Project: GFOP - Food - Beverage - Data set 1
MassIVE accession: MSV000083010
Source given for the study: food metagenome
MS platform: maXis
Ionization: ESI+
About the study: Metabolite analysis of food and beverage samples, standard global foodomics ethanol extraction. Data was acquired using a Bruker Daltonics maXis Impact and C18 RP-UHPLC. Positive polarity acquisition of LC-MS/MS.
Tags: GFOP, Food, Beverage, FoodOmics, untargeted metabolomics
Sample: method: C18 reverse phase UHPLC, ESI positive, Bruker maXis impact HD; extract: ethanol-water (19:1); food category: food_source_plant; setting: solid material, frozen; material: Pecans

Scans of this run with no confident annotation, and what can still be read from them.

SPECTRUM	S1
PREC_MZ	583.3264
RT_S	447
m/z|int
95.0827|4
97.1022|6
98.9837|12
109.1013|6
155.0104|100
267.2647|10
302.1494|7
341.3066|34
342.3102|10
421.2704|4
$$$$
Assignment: Likely the lipid LPI 18:0 (C27H53O12P, [M+H-H2O]+). Confidence 0.78.

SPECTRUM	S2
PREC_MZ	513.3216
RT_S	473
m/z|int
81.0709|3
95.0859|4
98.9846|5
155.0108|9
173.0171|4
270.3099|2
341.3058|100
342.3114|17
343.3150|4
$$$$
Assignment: Likely the lipid LPG 18:0 (C24H49O9P, [M+H]+). Confidence 0.74.

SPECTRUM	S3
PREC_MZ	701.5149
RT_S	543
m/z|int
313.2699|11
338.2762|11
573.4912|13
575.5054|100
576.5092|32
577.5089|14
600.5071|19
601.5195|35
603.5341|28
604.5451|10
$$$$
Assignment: Mass differences fit H3PO4 to 603.5341. Tentatively CCCCCC=CCC=CCCCCCCCC(=O)OCC(COP(=O)(O)OCC)OC(=O)CCCCCCCCCCCCCCC or a related isomer (C39H73O8P, [M+H]+). Confidence 0.53.
Possible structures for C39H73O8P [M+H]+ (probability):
  1-palmitoyl-2-linoleoyl-glycero-3-phosphoethanol, CCCCCC=CCC=CCCCCCCCC(=O)OC(COC(=O)CCCCCCCCCCCCCCC)COP(=O)(O)OCC, p=0.30
  CCCCCC=CCC=CCCCCCCCC(=O)OCC(COP(=O)(O)OCC)OC(=O)CCCCCCCCCCCCCCC, p=0.14
  CCCCCC=CCC=CCCCCCCCCCC(=O)OC(COC(=O)CCCCCCCCCCCCC)COP(=O)(O)OCC, p=0.04
  CCCCCCCC=CCCCCCCCC(=O)OCC(COP(=O)(O)OCC)OC(=O)CCCCCCCC=CCCCCCCC, p=0.03
  not listed, p=0.49

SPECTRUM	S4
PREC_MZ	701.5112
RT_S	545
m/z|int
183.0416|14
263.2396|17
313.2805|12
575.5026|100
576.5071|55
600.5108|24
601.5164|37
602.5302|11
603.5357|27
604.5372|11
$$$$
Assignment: Mass differences fit H3PO4 to 603.5357. Tentatively CCCCCC=CCC=CCCCCCCCC(=O)OCC(COP(=O)(O)OCC)OC(=O)CCCCCCCCCCCCCCC or a related isomer (C39H73O8P, [M+H]+). Class: Glycerophospholipids. Confidence 0.53.
Possible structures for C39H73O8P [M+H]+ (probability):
  1-palmitoyl-2-linoleoyl-glycero-3-phosphoethanol, CCCCCC=CCC=CCCCCCCCC(=O)OC(COC(=O)CCCCCCCCCCCCCCC)COP(=O)(O)OCC, p=0.30
  CCCCCC=CCC=CCCCCCCCC(=O)OCC(COP(=O)(O)OCC)OC(=O)CCCCCCCCCCCCCCC, p=0.14
  CCCCCC=CCC=CCCCCCCCCCC(=O)OC(COC(=O)CCCCCCCCCCCCC)COP(=O)(O)OCC, p=0.04
  CCCCCCCC=CCCCCCCCC(=O)OCC(COP(=O)(O)OCC)OC(=O)CCCCCCCC=CCCCCCCC, p=0.03
  not listed, p=0.49

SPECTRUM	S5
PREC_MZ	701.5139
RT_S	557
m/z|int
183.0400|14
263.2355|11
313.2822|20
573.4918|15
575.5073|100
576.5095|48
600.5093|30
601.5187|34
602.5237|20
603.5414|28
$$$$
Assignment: Peaks explained: 601.5187 C39H69O4+, 575.5073 C37H67O4+, 573.4918 C37H65O4+. Tentatively CCCCCC=CCC=CCCCCCCCC(=O)OCC(COP(=O)(O)OCC)OC(=O)CCCCCCCCCCCCCCC or a related isomer (C39H73O8P, [M+H]+). Class: Glycerophospholipids. Confidence 0.52.
Possible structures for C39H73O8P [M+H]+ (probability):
  1-palmitoyl-2-linoleoyl-glycero-3-phosphoethanol, CCCCCC=CCC=CCCCCCCCC(=O)OC(COC(=O)CCCCCCCCCCCCCCC)COP(=O)(O)OCC, p=0.30
  CCCCCC=CCC=CCCCCCCCC(=O)OCC(COP(=O)(O)OCC)OC(=O)CCCCCCCCCCCCCCC, p=0.14
  CCCCCC=CCC=CCCCCCCCCCC(=O)OC(COC(=O)CCCCCCCCCCCCC)COP(=O)(O)OCC, p=0.04
  CCCCCCCC=CCCCCCCCC(=O)OCC(COP(=O)(O)OCC)OC(=O)CCCCCCCC=CCCCCCCC, p=0.03
  not listed, p=0.49

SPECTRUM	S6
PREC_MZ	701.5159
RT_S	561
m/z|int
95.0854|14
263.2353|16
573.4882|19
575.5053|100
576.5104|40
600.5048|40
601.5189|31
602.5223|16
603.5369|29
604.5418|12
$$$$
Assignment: Mass differences fit H3PO4 to 603.5369. Tentatively CCCCCC=CCC=CCCCCCCCC(=O)OCC(COP(=O)(O)OCC)OC(=O)CCCCCCCCCCCCCCC or a related isomer (C39H73O8P, [M+H]+). Class: Glycerophospholipids. Confidence 0.52.
Possible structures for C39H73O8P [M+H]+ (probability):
  1-palmitoyl-2-linoleoyl-glycero-3-phosphoethanol, CCCCCC=CCC=CCCCCCCCC(=O)OC(COC(=O)CCCCCCCCCCCCCCC)COP(=O)(O)OCC, p=0.30
  CCCCCC=CCC=CCCCCCCCC(=O)OCC(COP(=O)(O)OCC)OC(=O)CCCCCCCCCCCCCCC, p=0.14
  CCCCCC=CCC=CCCCCCCCCCC(=O)OC(COC(=O)CCCCCCCCCCCCC)COP(=O)(O)OCC, p=0.04
  CCCCCCCC=CCCCCCCCC(=O)OCC(COP(=O)(O)OCC)OC(=O)CCCCCCCC=CCCCCCCC, p=0.03
  not listed, p=0.49

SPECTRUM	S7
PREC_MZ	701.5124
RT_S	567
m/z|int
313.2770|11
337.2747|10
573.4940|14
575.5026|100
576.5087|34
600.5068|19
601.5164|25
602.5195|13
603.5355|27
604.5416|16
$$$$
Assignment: Mass differences fit H3PO4 to 603.5355. Peaks explained: 603.5355 C39H71O4+, 575.5026 C37H67O4+. Tentatively CCCCCC=CCC=CCCCCCCCC(=O)OCC(COP(=O)(O)OCC)OC(=O)CCCCCCCCCCCCCCC or a related isomer (C39H73O8P, [M+H]+). Class: Glycerophospholipids. Confidence 0.52.
Possible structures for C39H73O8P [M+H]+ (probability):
  1-palmitoyl-2-linoleoyl-glycero-3-phosphoethanol, CCCCCC=CCC=CCCCCCCCC(=O)OC(COC(=O)CCCCCCCCCCCCCCC)COP(=O)(O)OCC, p=0.30
  CCCCCC=CCC=CCCCCCCCC(=O)OCC(COP(=O)(O)OCC)OC(=O)CCCCCCCCCCCCCCC, p=0.14
  CCCCCC=CCC=CCCCCCCCCCC(=O)OC(COC(=O)CCCCCCCCCCCCC)COP(=O)(O)OCC, p=0.04
  CCCCCCCC=CCCCCCCCC(=O)OCC(COP(=O)(O)OCC)OC(=O)CCCCCCCC=CCCCCCCC, p=0.03
  not listed, p=0.49

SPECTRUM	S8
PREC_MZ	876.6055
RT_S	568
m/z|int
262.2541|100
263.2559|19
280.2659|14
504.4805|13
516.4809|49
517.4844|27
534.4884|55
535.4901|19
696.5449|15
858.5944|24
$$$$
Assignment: Mass differences fit H2O to 858.5944, C6H12O6 to 696.5449. Tentatively the lipid Hex2Cer 34:2;O3 (C46H85NO14, [M+H]+). Confidence 0.68.

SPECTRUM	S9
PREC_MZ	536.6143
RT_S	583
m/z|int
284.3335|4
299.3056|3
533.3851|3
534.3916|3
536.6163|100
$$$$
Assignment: Tentatively N-methyl-N-octadecyloctadecan-1-amine, CCCCCCCCCCCCCCCCCCN(C)CCCCCCCCCCCCCCCCCC or a related isomer (C37H77N, [M+H]+).

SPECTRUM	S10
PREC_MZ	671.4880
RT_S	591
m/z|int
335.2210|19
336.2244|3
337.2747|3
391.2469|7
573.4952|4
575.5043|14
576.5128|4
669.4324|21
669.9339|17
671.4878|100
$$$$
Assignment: Tentative composition C39H68NaO7+. Another ion of the same compound would help confirm this.

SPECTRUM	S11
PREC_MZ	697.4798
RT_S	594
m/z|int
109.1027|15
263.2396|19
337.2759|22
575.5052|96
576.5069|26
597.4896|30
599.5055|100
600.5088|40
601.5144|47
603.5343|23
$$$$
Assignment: Main product ions: 599.5055 C39H67O4+, 597.4896 C39H65O4+, 575.5052 C37H67O4+, 337.2759 C21H37O3+. Tentatively the lipid PA 36:4 (C39H69O8P, [M+H]+). Confidence 0.58.

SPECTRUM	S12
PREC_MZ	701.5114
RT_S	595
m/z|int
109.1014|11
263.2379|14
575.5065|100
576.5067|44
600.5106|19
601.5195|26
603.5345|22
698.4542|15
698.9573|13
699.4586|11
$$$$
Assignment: Mass differences fit H3PO4 to 603.5345. Tentatively CCCCCC=CCC=CCCCCCCCC(=O)OCC(COP(=O)(O)OCC)OC(=O)CCCCCCCCCCCCCCC or a related isomer (C39H73O8P, [M+H]+). Class: Glycerophospholipids. Confidence 0.52.
Possible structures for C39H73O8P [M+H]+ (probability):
  1-palmitoyl-2-linoleoyl-glycero-3-phosphoethanol, CCCCCC=CCC=CCCCCCCCC(=O)OC(COC(=O)CCCCCCCCCCCCCCC)COP(=O)(O)OCC, p=0.30
  CCCCCC=CCC=CCCCCCCCC(=O)OCC(COP(=O)(O)OCC)OC(=O)CCCCCCCCCCCCCCC, p=0.14
  CCCCCC=CCC=CCCCCCCCCCC(=O)OC(COC(=O)CCCCCCCCCCCCC)COP(=O)(O)OCC, p=0.04
  CCCCCCCC=CCCCCCCCC(=O)OCC(COP(=O)(O)OCC)OC(=O)CCCCCCCC=CCCCCCCC, p=0.03
  not listed, p=0.49

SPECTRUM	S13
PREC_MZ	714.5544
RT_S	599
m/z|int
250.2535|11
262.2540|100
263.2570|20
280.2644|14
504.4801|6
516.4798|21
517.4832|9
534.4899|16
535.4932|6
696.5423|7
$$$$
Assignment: Mass differences fit C6H12O6 to 534.4899. Fragment formulas: 534.4899 C34H64NO3+, 516.4798 C34H62NO2+, 262.2540 C18H32N+. Tentatively the lipid HexCer 34:2;O3 (C40H75NO9, [M+H]+). Confidence 0.53.

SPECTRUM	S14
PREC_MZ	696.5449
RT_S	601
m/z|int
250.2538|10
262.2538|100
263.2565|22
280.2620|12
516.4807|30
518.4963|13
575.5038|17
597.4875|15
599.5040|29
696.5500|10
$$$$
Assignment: Mass differences fit C6H12O6 to 516.4807. Fragments: 599.5040 C39H67O4+, 575.5038 C37H67O4+, 516.4807 C34H62NO2+, 262.2538 C18H32N+. Tentatively the lipid HexCer 34:3;O2 (C40H73NO8, [M+H]+). Confidence 0.62.

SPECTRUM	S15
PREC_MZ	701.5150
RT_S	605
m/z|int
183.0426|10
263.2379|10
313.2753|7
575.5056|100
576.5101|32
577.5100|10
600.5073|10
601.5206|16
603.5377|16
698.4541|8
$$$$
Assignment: Mass differences fit H3PO4 to 603.5377. Tentatively CCCCCC=CCC=CCCCCCCCC(=O)OCC(COP(=O)(O)OCC)OC(=O)CCCCCCCCCCCCCCC or a related isomer (C39H73O8P, [M+H]+). Class: Glycerophospholipids. Confidence 0.53.
Possible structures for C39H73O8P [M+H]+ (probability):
  1-palmitoyl-2-linoleoyl-glycero-3-phosphoethanol, CCCCCC=CCC=CCCCCCCCC(=O)OC(COC(=O)CCCCCCCCCCCCCCC)COP(=O)(O)OCC, p=0.30
  CCCCCC=CCC=CCCCCCCCC(=O)OCC(COP(=O)(O)OCC)OC(=O)CCCCCCCCCCCCCCC, p=0.14
  CCCCCC=CCC=CCCCCCCCCCC(=O)OC(COC(=O)CCCCCCCCCCCCC)COP(=O)(O)OCC, p=0.04
  CCCCCCCC=CCCCCCCCC(=O)OCC(COP(=O)(O)OCC)OC(=O)CCCCCCCC=CCCCCCCC, p=0.03
  not listed, p=0.49

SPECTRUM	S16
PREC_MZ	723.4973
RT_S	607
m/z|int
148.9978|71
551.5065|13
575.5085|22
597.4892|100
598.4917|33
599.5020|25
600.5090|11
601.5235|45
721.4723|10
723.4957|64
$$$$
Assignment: Tentatively CCCCCC=CCC=CCCCCCCCC(=O)OCC(COP(=O)(O)OCC)OC(=O)CCCCCCCCCCCCCCC or a related isomer (C39H73O8P, [M+Na]+). Another ion of the same compound would help confirm this. Confidence 0.50.

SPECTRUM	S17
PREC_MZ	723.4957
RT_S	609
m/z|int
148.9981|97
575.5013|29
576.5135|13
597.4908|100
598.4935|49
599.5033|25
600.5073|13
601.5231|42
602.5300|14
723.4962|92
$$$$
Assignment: C39H73NaO8P+; most likely C39H73O8P as [M+Na]+. No structure assigned. Another ion of the same compound would help confirm this. Confidence 0.76.

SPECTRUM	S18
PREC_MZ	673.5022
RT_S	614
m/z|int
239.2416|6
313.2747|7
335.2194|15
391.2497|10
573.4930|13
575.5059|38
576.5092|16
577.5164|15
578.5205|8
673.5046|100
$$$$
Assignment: Tentative composition C39H70NaO7+.

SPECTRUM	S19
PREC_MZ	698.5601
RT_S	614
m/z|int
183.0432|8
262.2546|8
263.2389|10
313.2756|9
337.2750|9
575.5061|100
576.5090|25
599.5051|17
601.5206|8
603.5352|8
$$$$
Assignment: Main product ions: 599.5051 C39H67O4+, 575.5061 C37H67O4+. Tentative composition C40H76NO8+. Confidence 0.61.

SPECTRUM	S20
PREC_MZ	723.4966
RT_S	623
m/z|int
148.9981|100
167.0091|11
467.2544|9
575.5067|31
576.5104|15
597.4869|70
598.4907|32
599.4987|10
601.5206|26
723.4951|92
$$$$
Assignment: Fragment formulas: 601.5206 C37H70NaO4+, 575.5067 C37H67O4+, 167.0091 C2H9NaO5P+, 148.9981 C2H7NaO4P+. Tentatively CCCCCC=CCC=CCCCCCCCC(=O)OCC(COP(=O)(O)OCC)OC(=O)CCCCCCCCCCCCCCC or a related isomer (C39H73O8P, [M+Na]+). Confidence 0.53.
Possible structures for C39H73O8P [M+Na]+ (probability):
  1-palmitoyl-2-linoleoyl-glycero-3-phosphoethanol, CCCCCC=CCC=CCCCCCCCC(=O)OC(COC(=O)CCCCCCCCCCCCCCC)COP(=O)(O)OCC, p=0.30
  CCCCCC=CCC=CCCCCCCCC(=O)OCC(COP(=O)(O)OCC)OC(=O)CCCCCCCCCCCCCCC, p=0.20
  CCCCCC=CCC=CCCCCCCCC(=O)OC(COC(=O)C(C)CCCCCCCCCCCCC)COP(=O)(O)OCC, p=0.04
  not listed, p=0.46

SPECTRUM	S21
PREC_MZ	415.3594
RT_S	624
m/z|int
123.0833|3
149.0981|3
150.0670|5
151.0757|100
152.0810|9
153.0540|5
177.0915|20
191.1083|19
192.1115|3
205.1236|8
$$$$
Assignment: Main product ions: 205.1236 C13H17O2+, 191.1083 C12H15O2+, 177.0915 C11H13O2+, 151.0757 C9H11O2+. C28H47O2+; most likely C28H46O2 as [M+H]+. No structure assigned. Class: Prenol lipids. Confidence 0.70.
Possible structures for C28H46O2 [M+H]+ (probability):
  CC(C)=CCCC(C)CCCC(C)CCCC1(C)CCc2cc(O)c(C)c(C)c2O1, p=0.28
  CC(C)=CCCC(C)CCCC(C)CCCC1(C)CCc2c(C)c(O)cc(C)c2O1, p=0.13
  not listed, p=0.59

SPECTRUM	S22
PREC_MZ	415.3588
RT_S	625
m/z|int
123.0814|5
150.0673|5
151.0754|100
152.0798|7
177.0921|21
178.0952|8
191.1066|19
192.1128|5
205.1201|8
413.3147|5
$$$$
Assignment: Fragment formulas: 191.1066 C12H15O2+, 177.0921 C11H13O2+, 151.0754 C9H11O2+. Tentative composition C28H47O2+. Class: Prenol lipids. Confidence 0.87.
Possible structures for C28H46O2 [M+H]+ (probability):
  CC(C)=CCCC(C)CCCC(C)CCCC1(C)CCc2cc(O)c(C)c(C)c2O1, p=0.28
  CC(C)=CCCC(C)CCCC(C)CCCC1(C)CCc2c(C)c(O)cc(C)c2O1, p=0.13
  not listed, p=0.59

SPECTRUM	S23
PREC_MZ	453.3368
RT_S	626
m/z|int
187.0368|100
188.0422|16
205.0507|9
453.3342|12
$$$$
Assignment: Tentative composition C28H46NaO3+. Confidence 0.58.
Possible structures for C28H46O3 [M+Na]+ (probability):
  Cc1c(O)cc2c(c1C=O)OC(C)(CCCC(C)CCCC(C)CCCC(C)C)CC2, p=0.11
  Cc1cc(O)c(C=O)c2c1OC(C)(CCCC(C)CCCC(C)CCCC(C)C)CC2, p=0.10
  CC(=O)c1c(O)ccc2c1OC(C)(CCCC(C)CCCC(C)CCCC(C)C)CC2, p=0.06
  CC(=O)c1cc2c(cc1O)OC(C)(CCCC(C)CCCC(C)CCCC(C)C)CC2, p=0.04
  not listed, p=0.69

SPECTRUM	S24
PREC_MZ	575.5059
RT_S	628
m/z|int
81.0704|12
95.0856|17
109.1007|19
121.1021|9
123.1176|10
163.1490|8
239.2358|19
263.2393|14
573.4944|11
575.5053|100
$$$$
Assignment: Tentative composition C37H67O4+. Confidence 0.56.

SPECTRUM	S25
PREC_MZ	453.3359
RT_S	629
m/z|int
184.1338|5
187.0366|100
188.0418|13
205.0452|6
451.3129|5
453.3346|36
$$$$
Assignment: Tentative composition C28H46NaO3+. Confidence 0.58.
Possible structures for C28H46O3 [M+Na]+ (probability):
  Cc1c(O)cc2c(c1C=O)OC(C)(CCCC(C)CCCC(C)CCCC(C)C)CC2, p=0.11
  Cc1cc(O)c(C=O)c2c1OC(C)(CCCC(C)CCCC(C)CCCC(C)C)CC2, p=0.10
  CC(=O)c1c(O)ccc2c1OC(C)(CCCC(C)CCCC(C)CCCC(C)C)CC2, p=0.06
  CC(=O)c1cc2c(cc1O)OC(C)(CCCC(C)CCCC(C)CCCC(C)C)CC2, p=0.04
  not listed, p=0.69

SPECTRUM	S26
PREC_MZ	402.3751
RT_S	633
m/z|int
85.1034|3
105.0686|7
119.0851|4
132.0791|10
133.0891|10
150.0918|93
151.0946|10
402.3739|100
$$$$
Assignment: Tentative composition C27H48NO+. Confidence 0.90.

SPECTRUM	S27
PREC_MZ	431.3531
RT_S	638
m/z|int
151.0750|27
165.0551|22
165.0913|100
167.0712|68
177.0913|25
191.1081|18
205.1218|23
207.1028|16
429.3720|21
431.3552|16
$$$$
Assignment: Tentative composition C28H47O3+. This scan alone may not settle the call. Confidence 0.70.
Possible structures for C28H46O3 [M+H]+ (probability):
  CC1=C(C)C2=C(CCC(C)(CCCC(C)CCCC(C)CCCC(C)C)O2)C(=O)C1=O, p=0.07
  CC(=CCC1=C(O)C(C)=C(C)C(=O)C1=O)CCCC(C)CCCC(C)CCCC(C)C, p=0.04
  Cc1c(O)cc2c(c1C)OC(C)(CCCC(C)CCCC(C)CCCC(C)C)CC2=O, p=0.03
  not listed, p=0.86

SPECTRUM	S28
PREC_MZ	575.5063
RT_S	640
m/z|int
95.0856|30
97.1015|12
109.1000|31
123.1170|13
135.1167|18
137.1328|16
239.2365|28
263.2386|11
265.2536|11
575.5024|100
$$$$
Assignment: The ion is C37H67O4+. This scan alone may not settle the call. Confidence 0.93.

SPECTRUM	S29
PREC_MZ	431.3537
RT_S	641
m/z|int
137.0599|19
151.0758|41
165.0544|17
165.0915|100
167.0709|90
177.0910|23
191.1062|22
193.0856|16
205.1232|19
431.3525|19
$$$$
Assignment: Tentative composition C28H47O3+. This scan alone may not settle the call. Confidence 0.69.
Possible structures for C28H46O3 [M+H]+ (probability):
  CC1=C(C)C2=C(CCC(C)(CCCC(C)CCCC(C)CCCC(C)C)O2)C(=O)C1=O, p=0.07
  CC(=CCC1=C(O)C(C)=C(C)C(=O)C1=O)CCCC(C)CCCC(C)CCCC(C)C, p=0.04
  Cc1c(O)cc2c(c1C)OC(C)(CCCC(C)CCCC(C)CCCC(C)C)CC2=O, p=0.03
  not listed, p=0.86

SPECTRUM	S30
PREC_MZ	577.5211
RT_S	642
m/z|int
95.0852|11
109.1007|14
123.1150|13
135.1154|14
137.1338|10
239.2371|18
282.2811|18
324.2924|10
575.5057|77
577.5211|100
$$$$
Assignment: The ion is C37H69O4+.
